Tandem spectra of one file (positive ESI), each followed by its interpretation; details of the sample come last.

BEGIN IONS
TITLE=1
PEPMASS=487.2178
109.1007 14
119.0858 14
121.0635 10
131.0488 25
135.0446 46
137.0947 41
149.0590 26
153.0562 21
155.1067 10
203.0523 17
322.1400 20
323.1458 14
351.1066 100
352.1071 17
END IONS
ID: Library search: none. No confident formula. Small ions: 155.1067 C9H15O2+, 119.0858 C9H11+, 109.1007 C8H13+. RT 3.8 min.

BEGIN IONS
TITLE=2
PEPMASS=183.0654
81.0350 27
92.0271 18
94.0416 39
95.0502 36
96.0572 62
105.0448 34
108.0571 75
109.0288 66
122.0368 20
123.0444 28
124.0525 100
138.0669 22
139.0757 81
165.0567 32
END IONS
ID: Tentatively Veratric acid, COc1ccc(C(=O)O)cc1OC or a related isomer (C9H10O4, [M+H]+). Class: Benzene and substituted derivatives. (p = 0.67). RT 3.7 min.
Fragment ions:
  94.0416 C6H6O+•
  95.0502 C6H7O+ loss of C3H4O3
  108.0571 C7H8O+•
  109.0288 C6H5O2+ loss of C3H6O2
  122.0368 C7H6O2+•
  123.0444 C7H7O2+ loss of C2H4O2
  124.0525 C7H8O2+•
  138.0669 C8H10O2+•
  139.0757 C8H11O2+ loss of CO2
Candidates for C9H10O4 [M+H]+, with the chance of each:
  Veratric acid, COc1ccc(C(=O)O)cc1OC: 31%
  something else: 69%

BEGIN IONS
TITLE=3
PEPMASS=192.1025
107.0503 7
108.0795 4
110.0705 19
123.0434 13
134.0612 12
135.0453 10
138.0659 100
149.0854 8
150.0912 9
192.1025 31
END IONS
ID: Ion formula C11H14NO2+; adduct and structure open. This scan alone may not settle the call. Some main peaks are unassigned, so the spectrum may be mixed. RT 2.7 min.

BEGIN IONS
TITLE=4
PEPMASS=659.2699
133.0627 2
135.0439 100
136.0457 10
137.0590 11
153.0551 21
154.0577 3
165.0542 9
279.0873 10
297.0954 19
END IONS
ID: Tentatively COc1ccc(C(=O)OCC2OC(Oc3ccc(CC(CO)C(CO)Cc4ccc(O)c(OC)c4)cc3OC)C(O)C(O)C2O)cc1 or a related isomer (C34H42O13, [M+H]+). Class: Lignan glycosides. (p = 0.52). RT 4.8 min.
Fragment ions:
  135.0439 C8H7O2+
  137.0590 C8H9O2+
  153.0551 C8H9O3+
  165.0542 C9H9O3+
  279.0873 C14H15O6+
Candidates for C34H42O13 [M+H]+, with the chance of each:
  COc1ccc(C(=O)OCC2OC(Oc3ccc(CC(CO)C(CO)Cc4ccc(O)c(OC)c4)cc3OC)C(O)C(O)C2O)cc1: 39%
  COc1ccc(C(=O)OCC2OC(OCC(Cc3ccc(O)c(OC)c3)C(CO)Cc3ccc(O)c(OC)c3)C(O)C(O)C2O)cc1 (in silico): 3%
  something else: 58%

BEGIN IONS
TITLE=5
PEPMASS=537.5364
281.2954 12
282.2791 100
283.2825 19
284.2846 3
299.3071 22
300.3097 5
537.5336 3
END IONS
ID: Tentatively N-[2-(hexadecanoylamino)ethyl]hexadecanamide, CCCCCCCCCCCCCCCC(=O)NCCNC(=O)CCCCCCCCCCCCCCC or a related isomer (C34H68N2O2, [M+H]+). Class: Fatty Acyls. (p = 0.68). RT 12.0 min.
Fragment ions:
  281.2954 C18H37N2+
  282.2791 C18H36NO+
  299.3071 C18H39N2O+
  537.5336 C34H69N2O2+ precursor
Candidates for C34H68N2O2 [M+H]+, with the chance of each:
  N-[2-(hexadecanoylamino)ethyl]hexadecanamide, CCCCCCCCCCCCCCCC(=O)NCCNC(=O)CCCCCCCCCCCCCCC: 68%
  something else: 32%

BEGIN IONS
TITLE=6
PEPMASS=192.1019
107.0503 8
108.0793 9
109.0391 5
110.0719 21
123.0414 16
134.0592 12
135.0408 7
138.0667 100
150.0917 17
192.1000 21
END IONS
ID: Ion formula C11H14NO2+; adduct and structure open. This scan alone may not settle the call. (p = 0.97). RT 2.8 min.
Fragment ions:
  134.0592 C8H8NO+ loss of C3H6O
  138.0667 C8H10O2+•
  150.0917 C9H12NO+ loss of C2H2O
  192.1000 C11H14NO2+ precursor

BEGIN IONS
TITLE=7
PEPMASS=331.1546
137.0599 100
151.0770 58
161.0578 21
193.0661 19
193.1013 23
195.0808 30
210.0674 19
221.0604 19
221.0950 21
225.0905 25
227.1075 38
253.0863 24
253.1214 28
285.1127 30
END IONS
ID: Ion C19H23O5+, likely [M+H]+ of C19H22O5; structure open. (p = 0.90). RT 3.8 min.
Fragment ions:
  137.0599 C8H9O2+
  193.1013 C15H13+
  195.0808 C14H11O+
  210.0674 C14H10O2+•
  225.0905 C15H13O2+
  227.1075 C15H15O2+
  253.0863 C16H13O3+ loss of C3H10O2
  285.1127 C17H17O4+ loss of C2H6O

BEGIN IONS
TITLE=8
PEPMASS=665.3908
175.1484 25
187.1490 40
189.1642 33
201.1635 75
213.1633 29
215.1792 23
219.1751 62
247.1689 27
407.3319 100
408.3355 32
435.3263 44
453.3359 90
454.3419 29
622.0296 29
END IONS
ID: Best ion formula, uncertain: C36H57O11+. (p = 0.59). RT 5.7 min.
Fragment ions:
  175.1484 C13H19+
  187.1490 C14H19+
  189.1642 C14H21+
  201.1635 C15H21+
  213.1633 C16H21+
  215.1792 C16H23+
  219.1751 C15H23O+
  247.1689 C16H23O2+
  407.3319 C29H43O+
  435.3263 C30H43O2+
  453.3359 C30H45O3+

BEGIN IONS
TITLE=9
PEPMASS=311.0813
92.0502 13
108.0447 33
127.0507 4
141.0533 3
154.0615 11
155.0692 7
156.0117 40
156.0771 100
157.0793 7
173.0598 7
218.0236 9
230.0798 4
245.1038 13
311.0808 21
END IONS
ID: [M+H]+ of C12H14N4O4S, probably Sulfadimethoxine, COc1cc(NS(=O)(=O)c2ccc(N)cc2)nc(OC)n1. Class: Benzene and substituted derivatives. (p = 0.79). RT 4.4 min.
Fragment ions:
  92.0502 C6H6N+
  108.0447 C6H6NO+
  154.0615 C6H8N3O2+
  156.0117 C6H6NO2S+
  156.0771 C6H10N3O2+
  218.0236 C6H8N3O4S+ loss of C6H7N
  245.1038 C12H13N4O2+ loss of H2O2S
  311.0808 C12H15N4O4S+ precursor
Candidates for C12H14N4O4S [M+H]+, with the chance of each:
  Sulfadimethoxine, COc1cc(NS(=O)(=O)c2ccc(N)cc2)nc(OC)n1: 79%
  sulphamoprine, COc1cc(OC)nc(NS(=O)(=O)c2ccc(N)cc2)n1: 9%
  Sulfadoxine, COc1ncnc(NS(=O)(=O)c2ccc(N)cc2)c1OC: 5%
  something else: 7%

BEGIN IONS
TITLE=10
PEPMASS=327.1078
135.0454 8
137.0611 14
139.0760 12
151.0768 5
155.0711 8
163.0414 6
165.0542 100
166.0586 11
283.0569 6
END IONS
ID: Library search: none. No confident formula. Mass differences fit C6H10O5 to 165.0542. Small ions: 139.0760 C8H11O2+. RT 4.6 min.

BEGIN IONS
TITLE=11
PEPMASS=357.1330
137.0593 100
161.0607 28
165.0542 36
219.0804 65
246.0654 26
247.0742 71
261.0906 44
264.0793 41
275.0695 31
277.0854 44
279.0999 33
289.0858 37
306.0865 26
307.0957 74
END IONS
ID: Ion C20H21O6+, likely [M+H]+ of C20H20O6; structure open. (p = 0.76). RT 4.7 min.
Fragment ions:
  137.0593 C8H9O2+
  161.0607 C10H9O2+
  165.0542 C9H9O3+
  219.0804 C16H11O+
  261.0906 C18H13O2+ loss of C2H8O4
  264.0793 C17H12O3+•
  275.0695 C18H11O3+ loss of C2H10O3
  277.0854 C18H13O3+ loss of C2H8O3
  289.0858 C19H13O3+ loss of CH8O3
  307.0957 C19H15O4+ loss of CH6O2
Candidates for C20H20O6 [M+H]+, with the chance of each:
  Balanophonin, COc1cc(C2Oc3c(OC)cc(C=CC=O)cc3C2CO)ccc1O: 35%
  Melianoninol, COc1ccc2c(c1)C(CO)C(c1cc(O)c(C=CC=O)cc1OC)O2: 6%
  something else: 59%

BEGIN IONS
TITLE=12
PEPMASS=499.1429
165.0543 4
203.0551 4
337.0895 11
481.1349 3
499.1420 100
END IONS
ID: Best ion formula, uncertain: C20H28NaO13+. (p = 0.89). RT 3.4 min.
Fragment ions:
  165.0543 C9H9O3+
  203.0551 C8H11O6+
  337.0895 C14H18NaO8+
  499.1420 C20H28NaO13+ precursor
Candidates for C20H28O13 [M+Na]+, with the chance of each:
  Amygdalinic acid, O=C(O)C(OC1OC(COC2OC(CO)C(O)C(O)C2O)C(O)C(O)C1O)c1ccccc1: 26%
  COc1ccc(C(=O)OC2C(O)C(CO)OC2(CO)OC2OC(CO)C(O)C(O)C2O)cc1: 9%
  something else: 65%

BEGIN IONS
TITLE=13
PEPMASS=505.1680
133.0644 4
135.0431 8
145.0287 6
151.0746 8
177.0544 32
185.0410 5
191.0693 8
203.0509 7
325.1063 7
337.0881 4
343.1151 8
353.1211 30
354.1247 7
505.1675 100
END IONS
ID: Tentatively 6-o-(4-methoxybenzoyl)ajugol, COc1ccc(C(=O)OC2CC(C)(O)C3C(OC4OC(CO)C(O)C(O)C4O)OC=CC23)cc1 or a related isomer (C23H30O11, [M+Na]+). Class: Prenol lipids. (p = 0.51). RT 4.4 min.
Fragment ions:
  133.0644 C9H9O+
  145.0287 C9H5O2+
  151.0746 C9H11O2+
  177.0544 C10H9O3+
  343.1151 C17H20NaO6+
  353.1211 C15H22NaO8+
  505.1675 C23H30NaO11+ precursor
Candidates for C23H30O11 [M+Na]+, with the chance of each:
  6-o-(4-methoxybenzoyl)ajugol, COc1ccc(C(=O)OC2CC(C)(O)C3C(OC4OC(CO)C(O)C(O)C4O)OC=CC23)cc1: 35%
  something else: 65%

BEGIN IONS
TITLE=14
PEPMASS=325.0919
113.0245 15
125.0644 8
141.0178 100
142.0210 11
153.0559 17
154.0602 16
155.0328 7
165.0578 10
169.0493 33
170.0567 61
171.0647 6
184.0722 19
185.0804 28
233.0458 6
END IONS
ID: Best ion formula, uncertain: C15H17O8+. (p = 0.79). RT 3.6 min.
Fragment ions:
  141.0178 C6H5O4+
  169.0493 C8H9O4+
  170.0567 C8H10O4+•
  171.0647 C8H11O4+
  184.0722 C9H12O4+•
  185.0804 C9H13O4+

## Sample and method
Source given for the study: food fermentation metagenome
Acquired on: maXis
Sample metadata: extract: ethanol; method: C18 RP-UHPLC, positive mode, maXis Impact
Study: GFOP - Food - Plate6 chocolate tea egg
